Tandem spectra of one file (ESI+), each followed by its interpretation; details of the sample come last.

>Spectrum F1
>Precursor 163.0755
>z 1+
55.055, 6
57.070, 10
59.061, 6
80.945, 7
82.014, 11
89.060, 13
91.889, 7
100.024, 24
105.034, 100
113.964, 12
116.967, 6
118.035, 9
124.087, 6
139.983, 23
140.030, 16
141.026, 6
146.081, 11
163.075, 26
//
Ion formula C10H11O2+; adduct and structure open. RT 269 s.

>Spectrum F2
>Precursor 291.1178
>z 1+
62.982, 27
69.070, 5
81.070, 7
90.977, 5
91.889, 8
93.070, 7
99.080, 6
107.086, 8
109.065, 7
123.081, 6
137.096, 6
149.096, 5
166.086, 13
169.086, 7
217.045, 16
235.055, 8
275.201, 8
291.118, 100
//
Losses from the precursor: C4H8 to 235.055. Small ions: 149.096 C10H13O+, 137.096 C9H13O+, 123.081 C8H11O+, 109.065 C7H9O+, 107.086 C8H11+, 99.080 C6H11O+, 93.070 C7H9+, 81.070 C6H9+, 69.070 C5H9+. Formula: undetermined. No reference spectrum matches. RT 270 s.

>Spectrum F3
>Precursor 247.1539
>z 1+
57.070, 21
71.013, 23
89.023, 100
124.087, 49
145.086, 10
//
[M+H]+ of C12H22O5; best candidate, uncertain: dibutyl (s)-malate, CCCCOC(=O)CC(O)C(=O)OCCCC. RT 269 s.
Peaks: m/z 57.070 C4H9+ (C8H14O5 lost); m/z 71.013 C3H3O2+ (C9H20O3 lost); m/z 89.023 C3H5O3+ (C9H18O2 lost); m/z 145.086 C7H13O3+ (C5H10O2 lost)
Candidates for C12H22O5 [M+H]+, with the chance of each: dibutyl (s)-malate, CCCCOC(=O)CC(O)C(=O)OCCCC 67%; other 33%
